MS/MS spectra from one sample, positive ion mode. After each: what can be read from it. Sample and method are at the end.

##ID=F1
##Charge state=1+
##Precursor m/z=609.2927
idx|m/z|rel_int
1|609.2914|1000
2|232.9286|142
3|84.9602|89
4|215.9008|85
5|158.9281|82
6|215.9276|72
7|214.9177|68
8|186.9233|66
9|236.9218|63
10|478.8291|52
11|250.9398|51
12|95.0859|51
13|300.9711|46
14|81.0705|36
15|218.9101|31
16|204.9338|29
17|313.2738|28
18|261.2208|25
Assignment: Low-mass fragments fit 95.0859 C7H11+, 81.0705 C6H9+. Elutes at 705 s. CE 40.

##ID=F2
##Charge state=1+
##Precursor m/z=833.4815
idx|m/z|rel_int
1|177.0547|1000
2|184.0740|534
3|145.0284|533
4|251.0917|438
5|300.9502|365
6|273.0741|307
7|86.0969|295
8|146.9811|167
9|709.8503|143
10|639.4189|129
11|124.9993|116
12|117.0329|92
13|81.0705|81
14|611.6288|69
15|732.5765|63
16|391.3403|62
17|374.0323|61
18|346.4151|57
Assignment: Low-mass fragments fit 86.0969 C5H12N+, 81.0705 C6H9+. Elutes at 690 s. CE 40.

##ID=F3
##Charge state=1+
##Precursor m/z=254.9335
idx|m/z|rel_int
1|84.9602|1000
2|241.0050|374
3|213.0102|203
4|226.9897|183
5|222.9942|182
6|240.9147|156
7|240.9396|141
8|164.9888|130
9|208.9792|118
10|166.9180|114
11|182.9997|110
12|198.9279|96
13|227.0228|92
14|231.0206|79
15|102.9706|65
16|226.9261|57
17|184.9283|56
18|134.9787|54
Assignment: Reads as inorganic or metal-containing ion. Estimated probability 0.80. The spectrum may be mixed. Elutes at 714 s. CE 40.

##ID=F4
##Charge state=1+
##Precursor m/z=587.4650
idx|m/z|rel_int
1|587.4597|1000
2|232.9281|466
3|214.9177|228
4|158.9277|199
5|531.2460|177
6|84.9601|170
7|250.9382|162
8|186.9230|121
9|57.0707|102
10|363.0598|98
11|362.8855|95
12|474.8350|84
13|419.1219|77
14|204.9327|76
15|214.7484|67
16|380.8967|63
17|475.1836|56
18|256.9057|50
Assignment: Low-mass fragments fit 57.0707 C4H9+. The spectrum may be mixed. Elutes at 704 s. CE 40.

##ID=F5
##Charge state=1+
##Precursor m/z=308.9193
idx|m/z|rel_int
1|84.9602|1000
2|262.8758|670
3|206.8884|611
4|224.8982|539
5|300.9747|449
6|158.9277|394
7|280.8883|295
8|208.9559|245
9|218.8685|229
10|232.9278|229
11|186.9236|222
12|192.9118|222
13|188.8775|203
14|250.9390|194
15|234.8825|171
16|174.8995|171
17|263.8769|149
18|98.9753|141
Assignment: Reads as inorganic or metal-containing ion. Estimated probability 0.65. Elutes at 718 s. CE 40.

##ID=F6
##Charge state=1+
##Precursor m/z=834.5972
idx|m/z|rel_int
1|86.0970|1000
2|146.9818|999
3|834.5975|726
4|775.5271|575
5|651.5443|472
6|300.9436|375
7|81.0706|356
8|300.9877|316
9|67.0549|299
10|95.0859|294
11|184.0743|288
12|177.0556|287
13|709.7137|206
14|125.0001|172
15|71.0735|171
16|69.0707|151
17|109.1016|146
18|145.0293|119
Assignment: Precursor loses C3H9N to 775.5271. Likely formula C46H86NO8P ([M+Na]+, ion C46H86NNaO8P+). Class: Glycerophospholipids. This scan alone may not settle the call. Estimated probability 0.78. Elutes at 687 s. CE 40.

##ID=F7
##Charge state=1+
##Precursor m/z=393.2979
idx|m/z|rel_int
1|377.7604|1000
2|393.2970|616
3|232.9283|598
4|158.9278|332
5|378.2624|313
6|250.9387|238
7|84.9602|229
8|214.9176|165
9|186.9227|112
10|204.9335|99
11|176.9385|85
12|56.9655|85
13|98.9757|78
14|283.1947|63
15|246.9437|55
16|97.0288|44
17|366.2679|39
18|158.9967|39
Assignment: Best ion formula, uncertain: C22H42NaO4+. The call may need more than this one scan. Much of the strong signal is not assigned to this ion. The spectrum may be mixed. Elutes at 703 s. CE 40.

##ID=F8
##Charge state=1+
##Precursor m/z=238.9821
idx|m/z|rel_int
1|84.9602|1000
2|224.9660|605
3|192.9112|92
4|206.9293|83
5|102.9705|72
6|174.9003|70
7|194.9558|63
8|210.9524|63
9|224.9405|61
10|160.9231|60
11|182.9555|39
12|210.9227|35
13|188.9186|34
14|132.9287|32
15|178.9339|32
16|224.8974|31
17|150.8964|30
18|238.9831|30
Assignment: Reads as inorganic or metal-containing ion. Estimated probability 0.80. Elutes at 716 s. CE 40.

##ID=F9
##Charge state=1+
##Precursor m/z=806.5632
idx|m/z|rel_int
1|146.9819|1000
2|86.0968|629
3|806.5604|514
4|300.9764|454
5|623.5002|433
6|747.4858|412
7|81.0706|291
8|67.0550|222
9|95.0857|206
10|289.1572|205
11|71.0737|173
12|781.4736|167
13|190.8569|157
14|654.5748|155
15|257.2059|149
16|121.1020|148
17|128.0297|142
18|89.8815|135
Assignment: Low-mass fragments fit 121.1020 C9H13+, 95.0857 C7H11+, 86.0968 C5H12N+, 81.0706 C6H9+, 67.0550 C5H7+. Often a marker: 86.0968 (leucine or isoleucine immonium); isomers are possible. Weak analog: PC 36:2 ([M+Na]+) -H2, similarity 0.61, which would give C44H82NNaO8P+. Elutes at 719 s. CE 40.

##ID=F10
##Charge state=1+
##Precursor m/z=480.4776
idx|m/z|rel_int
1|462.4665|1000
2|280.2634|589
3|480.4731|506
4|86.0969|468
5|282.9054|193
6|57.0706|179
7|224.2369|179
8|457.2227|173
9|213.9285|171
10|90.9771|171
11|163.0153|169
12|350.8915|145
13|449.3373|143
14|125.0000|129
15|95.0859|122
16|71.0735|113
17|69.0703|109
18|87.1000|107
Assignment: Best ion formula, uncertain: C31H62NO2+. Estimated probability 0.81. Elutes at 688 s. CE 40.

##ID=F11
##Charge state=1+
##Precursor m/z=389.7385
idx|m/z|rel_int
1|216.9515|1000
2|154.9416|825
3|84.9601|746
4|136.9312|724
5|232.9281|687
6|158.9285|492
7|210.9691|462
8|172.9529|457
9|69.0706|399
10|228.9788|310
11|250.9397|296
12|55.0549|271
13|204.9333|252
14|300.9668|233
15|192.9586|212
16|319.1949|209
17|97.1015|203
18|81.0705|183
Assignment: Reads as inorganic or metal-containing ion. Estimated probability 0.80. Elutes at 711 s. CE 40.

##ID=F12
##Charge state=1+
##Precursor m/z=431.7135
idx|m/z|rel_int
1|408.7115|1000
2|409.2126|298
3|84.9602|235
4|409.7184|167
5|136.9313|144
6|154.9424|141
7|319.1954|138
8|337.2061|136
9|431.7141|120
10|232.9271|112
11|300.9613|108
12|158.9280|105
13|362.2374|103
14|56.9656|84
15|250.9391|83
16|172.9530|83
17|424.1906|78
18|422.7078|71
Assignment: Reads as inorganic or metal-containing ion. Estimated probability 0.80. Elutes at 718 s. CE 40.

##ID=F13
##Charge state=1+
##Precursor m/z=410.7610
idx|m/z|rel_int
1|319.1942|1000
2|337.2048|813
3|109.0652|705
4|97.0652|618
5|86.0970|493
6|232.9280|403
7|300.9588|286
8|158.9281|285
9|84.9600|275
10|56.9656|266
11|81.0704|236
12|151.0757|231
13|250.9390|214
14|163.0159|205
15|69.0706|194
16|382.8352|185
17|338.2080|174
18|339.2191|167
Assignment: Low-mass fragments fit 109.0652 C7H9O+, 97.0652 C6H9O+, 86.0970 C5H12N+, 81.0704 C6H9+, 69.0706 C5H9+. Often a marker: 86.0970 (leucine or isoleucine immonium); isomers are possible. The spectrum may be mixed. Elutes at 718 s. CE 40.

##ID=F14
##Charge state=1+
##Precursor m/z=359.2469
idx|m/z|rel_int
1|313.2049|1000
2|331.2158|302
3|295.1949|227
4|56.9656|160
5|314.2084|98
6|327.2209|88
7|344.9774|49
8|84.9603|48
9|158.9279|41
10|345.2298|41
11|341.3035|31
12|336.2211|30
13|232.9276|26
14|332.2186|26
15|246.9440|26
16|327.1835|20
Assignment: Precursor loses C2H4 to 331.2158, C2H6O to 313.2049. Elutes at 697 s. CE 40.

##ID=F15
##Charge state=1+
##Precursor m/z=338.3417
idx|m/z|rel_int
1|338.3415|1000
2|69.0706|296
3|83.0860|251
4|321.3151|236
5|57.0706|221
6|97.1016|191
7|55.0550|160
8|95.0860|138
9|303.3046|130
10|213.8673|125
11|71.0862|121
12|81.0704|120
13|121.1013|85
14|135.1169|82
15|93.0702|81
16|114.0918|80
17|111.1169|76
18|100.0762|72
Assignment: Precursor loses NH3 to 321.3151, H2O + NH3 to 303.3046. Likely formula C22H43NO ([M+H]+, ion C22H44NO+). Class: Fatty Acyls. Estimated probability 0.93. Elutes at 697 s. CE 40.

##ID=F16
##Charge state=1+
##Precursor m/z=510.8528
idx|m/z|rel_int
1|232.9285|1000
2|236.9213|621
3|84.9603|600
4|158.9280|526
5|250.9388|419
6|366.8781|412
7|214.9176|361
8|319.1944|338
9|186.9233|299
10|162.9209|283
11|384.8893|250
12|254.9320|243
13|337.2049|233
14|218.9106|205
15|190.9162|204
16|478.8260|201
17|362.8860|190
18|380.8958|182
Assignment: Reads as inorganic or metal-containing ion. Estimated probability 0.80. Elutes at 707 s. CE 40.

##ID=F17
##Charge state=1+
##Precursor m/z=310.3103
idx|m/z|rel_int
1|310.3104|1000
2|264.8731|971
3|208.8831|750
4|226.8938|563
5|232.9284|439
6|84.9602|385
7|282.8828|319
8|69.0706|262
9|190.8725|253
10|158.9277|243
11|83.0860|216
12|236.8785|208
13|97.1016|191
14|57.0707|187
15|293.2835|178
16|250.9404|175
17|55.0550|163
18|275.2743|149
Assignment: Best ion formula, uncertain: C20H40NO+. This scan alone may not settle the call. Much of the strong signal is not assigned to this ion. The spectrum may be mixed. Elutes at 707 s. CE 40.

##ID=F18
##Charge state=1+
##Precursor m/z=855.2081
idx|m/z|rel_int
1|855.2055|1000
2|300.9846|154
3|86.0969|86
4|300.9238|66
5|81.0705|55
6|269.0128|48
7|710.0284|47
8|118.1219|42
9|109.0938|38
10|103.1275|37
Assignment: Low-mass fragments fit 86.0969 C5H12N+, 81.0705 C6H9+. Often a marker: 86.0969 (leucine or isoleucine immonium); isomers are possible. Elutes at 700 s. CE 40.

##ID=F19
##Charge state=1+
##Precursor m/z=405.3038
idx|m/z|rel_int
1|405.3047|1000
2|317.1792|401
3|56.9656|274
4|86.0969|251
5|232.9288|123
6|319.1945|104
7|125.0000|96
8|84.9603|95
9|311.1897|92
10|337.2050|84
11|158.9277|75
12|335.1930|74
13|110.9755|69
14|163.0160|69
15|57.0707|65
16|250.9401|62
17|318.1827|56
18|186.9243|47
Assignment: Low-mass fragments fit 86.0969 C5H12N+, 57.0707 C4H9+. The spectrum may be mixed. Elutes at 702 s. CE 40.

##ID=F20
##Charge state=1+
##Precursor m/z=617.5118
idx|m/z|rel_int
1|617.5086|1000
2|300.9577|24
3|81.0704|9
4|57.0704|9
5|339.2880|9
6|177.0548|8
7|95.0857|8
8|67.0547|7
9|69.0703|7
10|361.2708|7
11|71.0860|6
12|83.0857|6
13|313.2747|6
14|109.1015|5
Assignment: Low-mass fragments fit 95.0857 C7H11+, 81.0704 C6H9+, 69.0703 C5H9+, 67.0547 C5H7+, 57.0704 C4H9+. Elutes at 694 s. CE 40.

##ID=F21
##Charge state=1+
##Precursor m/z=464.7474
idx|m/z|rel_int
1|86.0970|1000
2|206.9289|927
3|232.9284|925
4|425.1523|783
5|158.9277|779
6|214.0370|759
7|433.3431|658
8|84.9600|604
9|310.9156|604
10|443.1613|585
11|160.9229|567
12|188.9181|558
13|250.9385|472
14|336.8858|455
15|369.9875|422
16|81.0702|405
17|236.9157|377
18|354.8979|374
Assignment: Low-mass fragments fit 86.0970 C5H12N+, 81.0702 C6H9+. Often a marker: 86.0970 (leucine or isoleucine immonium); isomers are possible. The spectrum may be mixed. Elutes at 717 s. CE 40.

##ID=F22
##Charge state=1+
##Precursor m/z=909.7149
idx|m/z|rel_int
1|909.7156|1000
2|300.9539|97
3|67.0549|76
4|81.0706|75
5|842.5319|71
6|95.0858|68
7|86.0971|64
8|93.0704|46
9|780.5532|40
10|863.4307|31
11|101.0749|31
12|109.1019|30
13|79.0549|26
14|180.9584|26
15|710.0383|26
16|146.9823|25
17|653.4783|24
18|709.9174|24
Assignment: Low-mass fragments fit 95.0858 C7H11+, 93.0704 C7H9+, 86.0971 C5H12N+, 81.0706 C6H9+, 67.0549 C5H7+. Often a marker: 86.0971 (leucine or isoleucine immonium); isomers are possible. Elutes at 695 s. CE 40.

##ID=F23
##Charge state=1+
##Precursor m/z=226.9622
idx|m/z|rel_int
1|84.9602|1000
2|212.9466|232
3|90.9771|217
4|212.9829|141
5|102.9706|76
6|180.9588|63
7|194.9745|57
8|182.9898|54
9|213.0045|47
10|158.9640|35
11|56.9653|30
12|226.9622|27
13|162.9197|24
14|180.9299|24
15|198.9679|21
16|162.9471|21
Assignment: Reads as inorganic or metal-containing ion. Estimated probability 0.80. The spectrum may be mixed. Elutes at 717 s. CE 40.

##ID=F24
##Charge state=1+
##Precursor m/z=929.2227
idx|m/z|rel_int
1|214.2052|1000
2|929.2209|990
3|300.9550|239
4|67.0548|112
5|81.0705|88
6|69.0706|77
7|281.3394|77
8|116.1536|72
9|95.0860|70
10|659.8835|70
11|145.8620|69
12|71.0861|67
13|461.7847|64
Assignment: Low-mass fragments fit 95.0860 C7H11+, 81.0705 C6H9+, 71.0861 C5H11+, 69.0706 C5H9+, 67.0548 C5H7+. Elutes at 688 s. CE 40.

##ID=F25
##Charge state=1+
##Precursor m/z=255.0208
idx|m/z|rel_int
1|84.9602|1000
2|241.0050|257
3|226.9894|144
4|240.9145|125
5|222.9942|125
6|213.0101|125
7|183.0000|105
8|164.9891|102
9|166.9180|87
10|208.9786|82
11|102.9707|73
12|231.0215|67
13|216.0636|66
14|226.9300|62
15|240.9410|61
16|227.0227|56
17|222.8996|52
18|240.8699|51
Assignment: Likely calcium adduct ion: CaC6H15O6S+. Estimated probability 0.57. The spectrum may be mixed. Elutes at 712 s. CE 40.

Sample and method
Organism or sample type: Triticum aestivum
Instrument: Thermo Q Exactive HF-X Orbitrap
Strain: Zhengmai 7698
Material: grain
Extract: 80% methanol
Method: positive polarity, C18
Run details: sample source: wheat grains; cultivar: ZM7698
Dataset: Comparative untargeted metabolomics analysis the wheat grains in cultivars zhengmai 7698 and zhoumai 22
